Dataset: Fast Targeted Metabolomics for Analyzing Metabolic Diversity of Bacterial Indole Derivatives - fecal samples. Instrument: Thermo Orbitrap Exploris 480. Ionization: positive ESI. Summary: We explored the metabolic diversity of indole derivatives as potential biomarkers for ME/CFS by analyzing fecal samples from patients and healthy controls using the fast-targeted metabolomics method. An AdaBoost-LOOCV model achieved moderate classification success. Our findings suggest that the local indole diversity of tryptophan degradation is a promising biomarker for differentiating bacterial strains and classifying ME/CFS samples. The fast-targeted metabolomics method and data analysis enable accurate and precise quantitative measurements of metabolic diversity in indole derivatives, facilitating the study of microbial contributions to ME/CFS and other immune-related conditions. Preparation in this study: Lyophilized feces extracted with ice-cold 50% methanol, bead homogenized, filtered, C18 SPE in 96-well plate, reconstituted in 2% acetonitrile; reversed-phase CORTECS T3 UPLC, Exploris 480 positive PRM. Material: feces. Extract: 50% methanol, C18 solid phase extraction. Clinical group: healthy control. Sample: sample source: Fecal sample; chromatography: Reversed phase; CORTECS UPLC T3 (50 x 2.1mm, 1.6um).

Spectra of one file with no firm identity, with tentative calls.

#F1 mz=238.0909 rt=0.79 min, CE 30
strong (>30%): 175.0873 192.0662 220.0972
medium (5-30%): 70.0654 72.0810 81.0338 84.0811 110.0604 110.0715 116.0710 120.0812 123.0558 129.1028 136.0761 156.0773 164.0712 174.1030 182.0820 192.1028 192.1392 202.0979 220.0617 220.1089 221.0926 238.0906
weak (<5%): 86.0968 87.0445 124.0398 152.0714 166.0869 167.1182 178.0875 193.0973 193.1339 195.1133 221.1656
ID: Best ion formula, uncertain: C11H13N2O4+. The selected precursor is its M+1 isotope peak.

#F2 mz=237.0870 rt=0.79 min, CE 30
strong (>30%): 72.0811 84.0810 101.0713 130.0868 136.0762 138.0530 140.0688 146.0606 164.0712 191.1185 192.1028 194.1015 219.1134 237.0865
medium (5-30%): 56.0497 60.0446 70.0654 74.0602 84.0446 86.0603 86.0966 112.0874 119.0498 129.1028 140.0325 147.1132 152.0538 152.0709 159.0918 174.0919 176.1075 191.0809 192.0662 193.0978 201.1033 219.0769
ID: Best ion formula, uncertain: C11H13N2O4+. This scan alone may not settle the call.

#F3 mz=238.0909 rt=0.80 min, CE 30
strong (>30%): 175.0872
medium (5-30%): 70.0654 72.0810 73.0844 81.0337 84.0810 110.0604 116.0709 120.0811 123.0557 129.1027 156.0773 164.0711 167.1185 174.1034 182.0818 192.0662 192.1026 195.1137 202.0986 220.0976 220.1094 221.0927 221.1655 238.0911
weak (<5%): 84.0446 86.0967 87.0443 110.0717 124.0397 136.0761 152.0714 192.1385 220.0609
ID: Best ion formula, uncertain: C11H13N2O4+. The selected precursor is its M+1 isotope peak.

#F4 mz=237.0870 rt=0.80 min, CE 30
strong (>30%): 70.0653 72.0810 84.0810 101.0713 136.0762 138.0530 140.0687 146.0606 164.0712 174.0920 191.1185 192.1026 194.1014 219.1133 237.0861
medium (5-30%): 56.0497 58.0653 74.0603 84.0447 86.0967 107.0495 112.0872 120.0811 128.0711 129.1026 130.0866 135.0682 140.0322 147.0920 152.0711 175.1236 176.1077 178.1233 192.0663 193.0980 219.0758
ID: Tentatively Formylkynurenine, NC(CC(=O)c1ccccc1NC=O)C(=O)O or a related isomer (C11H12N2O4, [M+H]+). This scan alone may not settle the call.
Fragment ions: 56.0497 C3H6N+ (C8H7NO4 lost) | 58.0653 C3H8N+ (C8H5NO4 lost) | 70.0653 C4H8N+ (C7H5NO4 lost) | 74.0603 C3H8NO+ (C8H5NO3 lost) | 84.0447 C4H6NO+ (C7H7NO3 lost) | 84.0810 C5H10N+ (C6H3NO4 lost) | 101.0713 C4H9N2O+ (C7H4O3 lost) | 107.0495 C7H7O+ (C4H6N2O3 lost) | 120.0811 C8H10N+ (C3H3NO4 lost) | 128.0711 C6H10NO2+ (C5H3NO2 lost) | 135.0682 C8H9NO+• | 136.0762 C8H10NO+ (C3H3NO3 lost) | 146.0606 C9H8NO+ (C2H5NO3 lost) | 147.0920 C9H11N2+ (C2H2O4 lost) | 152.0711 C8H10NO2+ (C3H3NO2 lost) | 164.0712 C9H10NO2+ (C2H3NO2 lost) | 192.0663 C10H10NO3+ (CH3NO lost) | 193.0980 C10H13N2O2+ (CO2 lost) | 237.0861 precursor
Ranked candidates for C11H12N2O4 [M+H]+: Formylkynurenine, NC(CC(=O)c1ccccc1NC=O)C(=O)O, p=17% | none of these, p=83%

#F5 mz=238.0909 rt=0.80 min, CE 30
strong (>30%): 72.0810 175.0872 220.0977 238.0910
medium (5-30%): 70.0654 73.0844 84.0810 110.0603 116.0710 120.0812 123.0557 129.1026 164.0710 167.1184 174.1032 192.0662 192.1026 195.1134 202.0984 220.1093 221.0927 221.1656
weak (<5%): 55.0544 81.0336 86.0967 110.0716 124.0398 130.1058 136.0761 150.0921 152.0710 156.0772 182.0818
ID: Best ion formula, uncertain: C11H13N2O4+. The selected precursor is its M+1 isotope peak.

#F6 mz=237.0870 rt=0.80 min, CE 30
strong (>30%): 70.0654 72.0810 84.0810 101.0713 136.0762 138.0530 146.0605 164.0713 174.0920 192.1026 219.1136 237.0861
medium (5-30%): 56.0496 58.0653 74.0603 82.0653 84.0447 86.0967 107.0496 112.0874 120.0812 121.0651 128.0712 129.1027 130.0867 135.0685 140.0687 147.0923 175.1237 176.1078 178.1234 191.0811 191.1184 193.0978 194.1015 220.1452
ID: Tentatively Formylkynurenine, NC(CC(=O)c1ccccc1NC=O)C(=O)O or a related isomer (C11H12N2O4, [M+H]+). This scan alone may not settle the call.
Fragment ions: 56.0496 C3H6N+ (C8H7NO4 lost) | 58.0653 C3H8N+ (C8H5NO4 lost) | 70.0654 C4H8N+ (C7H5NO4 lost) | 74.0603 C3H8NO+ (C8H5NO3 lost) | 82.0653 C5H8N+ (C6H5NO4 lost) | 84.0447 C4H6NO+ (C7H7NO3 lost) | 84.0810 C5H10N+ (C6H3NO4 lost) | 101.0713 C4H9N2O+ (C7H4O3 lost) | 107.0496 C7H7O+ (C4H6N2O3 lost) | 120.0812 C8H10N+ (C3H3NO4 lost) | 121.0651 C8H9O+ (C3H4N2O3 lost) | 128.0712 C6H10NO2+ (C5H3NO2 lost) | 135.0685 C8H9NO+• | 136.0762 C8H10NO+ (C3H3NO3 lost) | 146.0605 C9H8NO+ (C2H5NO3 lost) | 147.0923 C9H11N2+ (C2H2O4 lost) | 164.0713 C9H10NO2+ (C2H3NO2 lost) | 193.0978 C10H13N2O2+ (CO2 lost) | 237.0861 precursor
Ranked candidates for C11H12N2O4 [M+H]+: Formylkynurenine, NC(CC(=O)c1ccccc1NC=O)C(=O)O, p=17% | none of these, p=83%

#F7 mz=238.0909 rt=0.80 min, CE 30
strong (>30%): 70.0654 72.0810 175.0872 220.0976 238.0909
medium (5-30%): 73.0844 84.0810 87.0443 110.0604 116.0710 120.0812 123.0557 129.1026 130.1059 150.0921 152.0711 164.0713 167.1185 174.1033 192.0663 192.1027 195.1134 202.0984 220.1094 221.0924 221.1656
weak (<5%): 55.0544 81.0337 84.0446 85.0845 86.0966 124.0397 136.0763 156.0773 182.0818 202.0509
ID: Best ion formula, uncertain: C11H13N2O4+. The selected precursor is its M+1 isotope peak.

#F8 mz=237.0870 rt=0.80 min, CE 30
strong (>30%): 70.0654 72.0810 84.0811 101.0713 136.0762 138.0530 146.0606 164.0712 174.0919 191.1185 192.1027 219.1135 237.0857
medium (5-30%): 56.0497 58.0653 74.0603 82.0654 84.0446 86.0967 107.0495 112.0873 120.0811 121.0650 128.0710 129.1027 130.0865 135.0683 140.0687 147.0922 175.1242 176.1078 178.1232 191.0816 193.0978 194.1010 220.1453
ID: Tentatively Formylkynurenine, NC(CC(=O)c1ccccc1NC=O)C(=O)O or a related isomer (C11H12N2O4, [M+H]+). This scan alone may not settle the call.
Fragment ions: 56.0497 C3H6N+ (C8H7NO4 lost) | 58.0653 C3H8N+ (C8H5NO4 lost) | 70.0654 C4H8N+ (C7H5NO4 lost) | 74.0603 C3H8NO+ (C8H5NO3 lost) | 82.0654 C5H8N+ (C6H5NO4 lost) | 84.0446 C4H6NO+ (C7H7NO3 lost) | 84.0811 C5H10N+ (C6H3NO4 lost) | 101.0713 C4H9N2O+ (C7H4O3 lost) | 107.0495 C7H7O+ (C4H6N2O3 lost) | 120.0811 C8H10N+ (C3H3NO4 lost) | 121.0650 C8H9O+ (C3H4N2O3 lost) | 128.0710 C6H10NO2+ (C5H3NO2 lost) | 135.0683 C8H9NO+• | 136.0762 C8H10NO+ (C3H3NO3 lost) | 146.0606 C9H8NO+ (C2H5NO3 lost) | 147.0922 C9H11N2+ (C2H2O4 lost) | 164.0712 C9H10NO2+ (C2H3NO2 lost) | 193.0978 C10H13N2O2+ (CO2 lost) | 237.0857 precursor
Ranked candidates for C11H12N2O4 [M+H]+: Formylkynurenine, NC(CC(=O)c1ccccc1NC=O)C(=O)O, p=17% | none of these, p=83%

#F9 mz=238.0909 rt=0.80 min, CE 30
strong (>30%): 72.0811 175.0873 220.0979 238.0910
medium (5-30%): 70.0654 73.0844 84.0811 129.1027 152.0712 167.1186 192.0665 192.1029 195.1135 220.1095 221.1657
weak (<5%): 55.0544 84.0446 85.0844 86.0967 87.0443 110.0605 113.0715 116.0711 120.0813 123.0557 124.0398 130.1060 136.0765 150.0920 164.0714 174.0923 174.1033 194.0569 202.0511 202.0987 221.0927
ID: Best ion formula, uncertain: C11H13N2O4+. The selected precursor is its M+1 isotope peak.

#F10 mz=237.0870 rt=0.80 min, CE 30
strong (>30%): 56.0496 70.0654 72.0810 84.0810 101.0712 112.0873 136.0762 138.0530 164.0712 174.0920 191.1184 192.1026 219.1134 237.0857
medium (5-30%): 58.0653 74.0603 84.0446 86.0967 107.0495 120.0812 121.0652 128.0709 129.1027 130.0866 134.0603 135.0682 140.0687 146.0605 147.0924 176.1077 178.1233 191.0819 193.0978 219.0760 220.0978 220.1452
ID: Tentatively Formylkynurenine, NC(CC(=O)c1ccccc1NC=O)C(=O)O or a related isomer (C11H12N2O4, [M+H]+). This scan alone may not settle the call.
Fragment ions: 56.0496 C3H6N+ (C8H7NO4 lost) | 58.0653 C3H8N+ (C8H5NO4 lost) | 70.0654 C4H8N+ (C7H5NO4 lost) | 74.0603 C3H8NO+ (C8H5NO3 lost) | 84.0446 C4H6NO+ (C7H7NO3 lost) | 84.0810 C5H10N+ (C6H3NO4 lost) | 101.0712 C4H9N2O+ (C7H4O3 lost) | 107.0495 C7H7O+ (C4H6N2O3 lost) | 120.0812 C8H10N+ (C3H3NO4 lost) | 121.0652 C8H9O+ (C3H4N2O3 lost) | 128.0709 C6H10NO2+ (C5H3NO2 lost) | 134.0603 C8H8NO+ (C3H5NO3 lost) | 135.0682 C8H9NO+• | 136.0762 C8H10NO+ (C3H3NO3 lost) | 146.0605 C9H8NO+ (C2H5NO3 lost) | 147.0924 C9H11N2+ (C2H2O4 lost) | 164.0712 C9H10NO2+ (C2H3NO2 lost) | 191.0819 C10H11N2O2+ (CH2O2 lost) | 193.0978 C10H13N2O2+ (CO2 lost) | 237.0857 precursor
Ranked candidates for C11H12N2O4 [M+H]+: Formylkynurenine, NC(CC(=O)c1ccccc1NC=O)C(=O)O, p=17% | none of these, p=83%

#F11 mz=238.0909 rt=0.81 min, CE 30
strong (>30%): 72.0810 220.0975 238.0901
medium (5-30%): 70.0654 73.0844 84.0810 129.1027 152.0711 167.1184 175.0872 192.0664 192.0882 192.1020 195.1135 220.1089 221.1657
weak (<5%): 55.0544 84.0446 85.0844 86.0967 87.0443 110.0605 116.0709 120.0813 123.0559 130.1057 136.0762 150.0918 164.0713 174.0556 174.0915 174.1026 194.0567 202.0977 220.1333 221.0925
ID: Best ion formula, uncertain: C11H13N2O4+. The selected precursor is its M+1 isotope peak.

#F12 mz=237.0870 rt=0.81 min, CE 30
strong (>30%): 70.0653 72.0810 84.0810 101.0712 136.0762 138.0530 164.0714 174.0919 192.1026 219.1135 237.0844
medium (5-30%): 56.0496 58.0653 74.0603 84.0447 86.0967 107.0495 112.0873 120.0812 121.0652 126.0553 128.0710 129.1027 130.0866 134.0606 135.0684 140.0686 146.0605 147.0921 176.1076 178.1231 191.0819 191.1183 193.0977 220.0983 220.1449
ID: Best ion formula, uncertain: C11H13N2O4+. This scan alone may not settle the call.
Fragment ions: 56.0496 C3H6N+ (C8H7NO4 lost) | 58.0653 C3H8N+ (C8H5NO4 lost) | 70.0653 C4H8N+ (C7H5NO4 lost) | 74.0603 C3H8NO+ (C8H5NO3 lost) | 84.0447 C4H6NO+ (C7H7NO3 lost) | 84.0810 C5H10N+ (C6H3NO4 lost) | 101.0712 C4H9N2O+ (C7H4O3 lost) | 107.0495 C7H7O+ (C4H6N2O3 lost) | 120.0812 C8H10N+ (C3H3NO4 lost) | 121.0652 C8H9O+ (C3H4N2O3 lost) | 126.0553 C6H8NO2+ (C5H5NO2 lost) | 128.0710 C6H10NO2+ (C5H3NO2 lost) | 134.0606 C8H8NO+ (C3H5NO3 lost) | 135.0684 C8H9NO+• | 136.0762 C8H10NO+ (C3H3NO3 lost) | 146.0605 C9H8NO+ (C2H5NO3 lost) | 147.0921 C9H11N2+ (C2H2O4 lost) | 164.0714 C9H10NO2+ (C2H3NO2 lost) | 191.0819 C10H11N2O2+ (CH2O2 lost) | 193.0977 C10H13N2O2+ (CO2 lost)

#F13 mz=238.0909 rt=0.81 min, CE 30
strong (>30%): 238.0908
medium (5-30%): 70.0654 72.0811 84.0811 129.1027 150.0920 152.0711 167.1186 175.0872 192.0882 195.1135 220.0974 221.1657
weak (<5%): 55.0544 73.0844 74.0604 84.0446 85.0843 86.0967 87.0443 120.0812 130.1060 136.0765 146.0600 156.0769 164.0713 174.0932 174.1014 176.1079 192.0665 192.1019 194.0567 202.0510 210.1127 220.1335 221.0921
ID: Best ion formula, uncertain: C11H13N2O4+. The selected precursor is its M+1 isotope peak.

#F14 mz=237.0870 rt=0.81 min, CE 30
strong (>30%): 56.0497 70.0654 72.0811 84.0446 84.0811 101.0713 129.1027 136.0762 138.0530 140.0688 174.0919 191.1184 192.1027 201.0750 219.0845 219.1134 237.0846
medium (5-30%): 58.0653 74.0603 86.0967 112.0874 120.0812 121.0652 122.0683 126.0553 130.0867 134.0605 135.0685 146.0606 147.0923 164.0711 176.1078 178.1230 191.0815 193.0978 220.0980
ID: Best ion formula, uncertain: C11H13N2O4+. This scan alone may not settle the call.
Fragment ions: 56.0497 C3H6N+ (C8H7NO4 lost) | 58.0653 C3H8N+ (C8H5NO4 lost) | 70.0654 C4H8N+ (C7H5NO4 lost) | 74.0603 C3H8NO+ (C8H5NO3 lost) | 84.0446 C4H6NO+ (C7H7NO3 lost) | 84.0811 C5H10N+ (C6H3NO4 lost) | 101.0713 C4H9N2O+ (C7H4O3 lost) | 120.0812 C8H10N+ (C3H3NO4 lost) | 121.0652 C8H9O+ (C3H4N2O3 lost) | 126.0553 C6H8NO2+ (C5H5NO2 lost) | 134.0605 C8H8NO+ (C3H5NO3 lost) | 135.0685 C8H9NO+• | 136.0762 C8H10NO+ (C3H3NO3 lost) | 146.0606 C9H8NO+ (C2H5NO3 lost) | 147.0923 C9H11N2+ (C2H2O4 lost) | 164.0711 C9H10NO2+ (C2H3NO2 lost) | 193.0978 C10H13N2O2+ (CO2 lost)

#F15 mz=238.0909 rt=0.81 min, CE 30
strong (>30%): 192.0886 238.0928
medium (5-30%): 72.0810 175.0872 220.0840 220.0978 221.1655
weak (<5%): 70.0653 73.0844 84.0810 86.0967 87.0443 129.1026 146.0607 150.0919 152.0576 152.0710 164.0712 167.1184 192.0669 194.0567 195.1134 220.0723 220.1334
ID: Best ion formula, uncertain: C11H13N2O4+. The selected precursor is its M+1 isotope peak.

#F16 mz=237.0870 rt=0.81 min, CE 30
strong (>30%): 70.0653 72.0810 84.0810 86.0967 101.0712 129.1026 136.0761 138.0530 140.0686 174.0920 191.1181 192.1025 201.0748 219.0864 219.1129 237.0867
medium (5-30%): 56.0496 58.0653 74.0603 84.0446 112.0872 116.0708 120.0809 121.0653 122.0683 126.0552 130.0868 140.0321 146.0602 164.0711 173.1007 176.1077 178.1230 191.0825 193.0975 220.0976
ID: Best ion formula, uncertain: C11H13N2O4+. This scan alone may not settle the call.
